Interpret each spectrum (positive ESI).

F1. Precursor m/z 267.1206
69.034; 3.1 C4H5O+ | 73.029; 5.0 C3H5O2+ | 89.060; 6.9 C4H9O2+ | 93.070; 2.8 C7H9+ | 95.085; 5.6 C7H11+ | 99.044; 6.7 C5H7O2+ | 109.065; 4.0 C7H9O+ | 121.101; 2.9 | 123.080; 3.9 C8H11O+ | 125.060; 4.2 C7H9O2+ | 133.086; 4.1 C6H13O3+ | 153.055; 5.4 C8H9O3+ | 185.081; 5.3 C9H13O4+ (C3H7NaO lost) | 189.127; 2.9 | 209.117; 10.4 C12H17O3+ (H3NaO2 lost) | 216.891; 3.6 | 231.137; 3.3 | 234.902; 4.5 | 244.885; 13.4 | 249.111; 4.5 | 249.149; 6.9 | 267.120; 100.0 precursor
Assignment: Tentative composition C12H20NaO5+. A better scan would help confirm this. RT = 119 s

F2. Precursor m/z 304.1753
69.034; 3.6 | 90.977; 2.5 | 113.060; 100.0 C6H9O2+ | 114.063; 2.5 | 137.060; 31.5 C8H9O2+ | 138.063; 5.6 | 253.881; 2.5
Assignment: Likely C=C(C)C(=O)OCCOCCOCCOC(=O)C(=C)C (C14H22O6, [M+NH4]+). Class: Carboxylic acids and derivatives. RT = 120 s.
Chance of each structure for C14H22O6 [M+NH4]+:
- C=C(C)C(=O)OCCOCCOCCOC(=O)C(=C)C, p=76%
- none of these, p=24%

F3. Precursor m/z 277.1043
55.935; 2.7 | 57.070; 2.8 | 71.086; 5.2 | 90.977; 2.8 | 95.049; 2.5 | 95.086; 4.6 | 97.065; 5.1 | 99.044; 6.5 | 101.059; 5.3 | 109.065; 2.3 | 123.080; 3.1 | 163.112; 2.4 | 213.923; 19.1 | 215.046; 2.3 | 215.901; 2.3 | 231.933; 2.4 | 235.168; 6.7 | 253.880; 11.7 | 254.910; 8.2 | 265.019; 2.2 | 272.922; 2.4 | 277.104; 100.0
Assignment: Tentative composition C13H18NaO5+. A better scan would help confirm this. RT = 125 s

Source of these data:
Source given for the study: built environment
MS platform: Q Exactive
Preparation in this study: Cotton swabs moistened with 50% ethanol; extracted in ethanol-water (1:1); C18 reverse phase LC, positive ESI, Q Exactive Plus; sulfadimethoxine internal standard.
Setting: office building
Method: C18 positive ESI Q Exactive Plus
Material: linoleum surface swab
Surface location: door_handle_labOrOffice
Extract: 50% ethanol
Data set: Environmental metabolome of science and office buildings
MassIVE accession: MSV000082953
